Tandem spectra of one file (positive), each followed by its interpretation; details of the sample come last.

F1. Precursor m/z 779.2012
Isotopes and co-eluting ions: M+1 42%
Major (>30%): 271.0729 [C17H12NaO2+]; 272.1231; 519.2365; 520.2526. Moderate (5-30%): 433.1390; 434.1633; 532.3242; 694.2899. Minor (<5%): 313.0665; 474.9081; 475.8575; 531.3615; 693.2796; 761.1719; 762.1113.
Ion formula probably C33H40NaO20+. Elutes at 3066 s. CE 35.

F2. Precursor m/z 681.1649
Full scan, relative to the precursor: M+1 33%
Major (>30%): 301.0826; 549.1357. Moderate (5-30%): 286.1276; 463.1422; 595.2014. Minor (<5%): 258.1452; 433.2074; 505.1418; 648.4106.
Tentative formulas, best first: C41H27F2N2O4S+ (score 0.29, explains 86%). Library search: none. Elutes at 3027 s. CE 35.

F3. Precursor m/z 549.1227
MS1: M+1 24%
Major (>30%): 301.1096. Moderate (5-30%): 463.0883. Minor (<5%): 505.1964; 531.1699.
Ion formula probably C25H25O14+. A better scan would help confirm this. Elutes at 3061 s. CE 35.

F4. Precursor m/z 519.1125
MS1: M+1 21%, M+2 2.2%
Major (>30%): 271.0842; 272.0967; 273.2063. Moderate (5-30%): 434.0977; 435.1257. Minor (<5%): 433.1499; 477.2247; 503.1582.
Ion formula probably C24H23O13+. A better scan would help confirm this. Some main peaks are unassigned, so the spectrum may be mixed. Elutes at 3023 s. CE 35.

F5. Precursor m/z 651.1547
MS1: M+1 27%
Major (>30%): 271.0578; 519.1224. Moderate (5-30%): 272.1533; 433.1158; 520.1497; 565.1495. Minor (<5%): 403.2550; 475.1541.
Ion formula probably C29H31O17+. The call may need more than this one scan. Elutes at 3041 s. CE 35.

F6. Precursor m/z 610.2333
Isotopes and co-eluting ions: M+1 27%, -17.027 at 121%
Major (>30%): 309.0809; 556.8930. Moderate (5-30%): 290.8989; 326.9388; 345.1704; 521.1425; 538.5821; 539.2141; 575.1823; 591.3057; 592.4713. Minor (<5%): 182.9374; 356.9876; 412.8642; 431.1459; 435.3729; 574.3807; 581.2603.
Ion formula probably C25H40NO16+. Elutes at 3056 s. CE 35.

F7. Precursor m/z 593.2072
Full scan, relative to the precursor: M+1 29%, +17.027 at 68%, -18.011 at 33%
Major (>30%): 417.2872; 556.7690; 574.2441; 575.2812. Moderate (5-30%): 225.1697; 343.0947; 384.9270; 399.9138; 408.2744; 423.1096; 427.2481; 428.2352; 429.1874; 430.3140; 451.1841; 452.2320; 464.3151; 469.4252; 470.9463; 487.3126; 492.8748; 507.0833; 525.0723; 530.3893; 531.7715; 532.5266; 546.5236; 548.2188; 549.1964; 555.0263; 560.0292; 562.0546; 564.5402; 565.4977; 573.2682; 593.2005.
Ion formula probably C25H37O16+. Another ion of the same compound would help confirm this. Some main peaks are unassigned, so the spectrum may be mixed. Elutes at 3053 s. CE 35.

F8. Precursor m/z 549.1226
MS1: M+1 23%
Major (>30%): 301.1215 [C21H17O2+]. Moderate (5-30%): 463.1277. Minor (<5%): 505.1663; 531.0944.
Ion formula probably C25H25O14+. A better scan would help confirm this. Elutes at 3059 s. CE 35.
Ranked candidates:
- 0.12 Peonidin 3-(6''-malonyl-glucoside), COc1cc(-c2[o+]c3cc(O)cc(O)c3cc2OC2OC(COC(=O)CC(=O)O)C(O)C(O)C2O)ccc1O as [M]+
- 0.04 Luteolin 4'-methyl ether 7-(6''-malonylglucoside), COc1ccc(-c2cc(=O)c3c(O)cc(OC4OC(COC(=O)CC(=O)O)C(O)C(O)C4O)cc3o2)cc1O as [M+H]+
- 0.04 Chrysoeriol 7-O-(6''-malonyl-glucoside), COc1cc(-c2cc(=O)c3c(O)cc(OC4OC(COC(=O)CC(=O)O)C(O)C(O)C4O)cc3o2)ccc1O as [M+H]+
- 0.03 COc1c(OC2OC(COC(=O)CC(=O)O)C(O)C(O)C2O)cc2occ(-c3ccc(O)cc3)c(=O)c2c1O as [M+H]+
- 0.77 other

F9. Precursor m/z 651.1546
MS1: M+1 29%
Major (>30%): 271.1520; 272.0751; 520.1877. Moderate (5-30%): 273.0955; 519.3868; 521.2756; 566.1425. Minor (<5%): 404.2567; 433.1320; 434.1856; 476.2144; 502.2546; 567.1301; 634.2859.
Composition C29H31O17+; not identified further. A better scan would help confirm this. Elutes at 3066 s. CE 35.

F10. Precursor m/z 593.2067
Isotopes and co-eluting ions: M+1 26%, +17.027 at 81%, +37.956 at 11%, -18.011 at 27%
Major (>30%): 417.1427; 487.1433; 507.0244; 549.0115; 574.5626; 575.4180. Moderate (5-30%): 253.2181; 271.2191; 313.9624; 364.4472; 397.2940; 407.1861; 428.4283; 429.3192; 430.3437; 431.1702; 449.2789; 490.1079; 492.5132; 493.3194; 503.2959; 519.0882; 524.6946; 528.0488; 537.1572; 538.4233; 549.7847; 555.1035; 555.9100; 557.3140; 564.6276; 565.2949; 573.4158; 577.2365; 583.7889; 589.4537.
Ion formula probably C25H37O16+. Another ion of the same compound would help confirm this. Some main peaks are unassigned, so the spectrum may be mixed. Elutes at 3054 s. CE 35.

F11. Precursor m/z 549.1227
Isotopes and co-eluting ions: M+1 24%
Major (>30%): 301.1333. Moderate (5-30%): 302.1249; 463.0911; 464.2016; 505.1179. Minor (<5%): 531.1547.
Ion formula probably C25H25O14+. A better scan would help confirm this. Some main peaks are unassigned, so the spectrum may be mixed. Elutes at 3061 s. CE 35.

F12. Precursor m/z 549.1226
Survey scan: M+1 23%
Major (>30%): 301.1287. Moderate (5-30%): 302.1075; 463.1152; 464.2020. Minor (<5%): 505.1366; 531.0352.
Ion formula probably C25H25O14+. A better scan would help confirm this. Elutes at 3060 s. CE 35.

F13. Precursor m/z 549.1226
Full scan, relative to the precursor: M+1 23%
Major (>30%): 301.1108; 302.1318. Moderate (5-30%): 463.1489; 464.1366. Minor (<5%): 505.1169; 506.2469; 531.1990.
Ion formula probably C25H25O14+. A better scan would help confirm this. Elutes at 3058 s. CE 35.

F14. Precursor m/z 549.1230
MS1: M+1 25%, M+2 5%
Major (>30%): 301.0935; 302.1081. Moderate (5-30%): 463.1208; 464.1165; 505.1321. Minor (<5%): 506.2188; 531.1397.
Tentative formulas, best first: C19H26N4O13P+ (score 0.12, explains 85%). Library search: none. Elutes at 3026 s. CE 35.

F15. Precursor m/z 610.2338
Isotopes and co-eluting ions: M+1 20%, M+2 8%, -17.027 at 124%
Major (>30%): 309.0905 [C22H13O2+]; 539.0622; 557.0909. Moderate (5-30%): 290.9471 [C4H3O15+]; 326.9070; 345.0289 [C9H13O14+]; 521.0325; 556.4499; 575.1316; 591.3990; 592.3848. Minor (<5%): 183.0575; 213.1049; 339.0471; 394.7722; 413.3065; 456.3174; 565.4005; 566.3826; 573.4695; 574.3356; 577.2332; 581.2784; 582.4389; 593.0934.
Ion formula probably C25H40NO16+. Elutes at 3055 s. CE 35.

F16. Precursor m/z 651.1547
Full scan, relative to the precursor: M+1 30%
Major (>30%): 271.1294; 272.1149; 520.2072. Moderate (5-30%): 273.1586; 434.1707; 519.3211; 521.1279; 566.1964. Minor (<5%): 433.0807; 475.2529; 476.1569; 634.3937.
Composition C29H31O17+; not identified further. A better scan would help confirm this. Some main peaks are unassigned, so the spectrum may be mixed. Elutes at 3068 s. CE 35.

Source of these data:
Listed for the study as a whole: Petroselinum crispum, blank sample
Instrument: LTQ-FT (Thermo Fisher Scientific)
Sample: cultivar: Paramount; tissue: shoot; treatment: cultivation shelf grown; organism: Petroselinum crispum
Project: LC-MS analysis of parsley
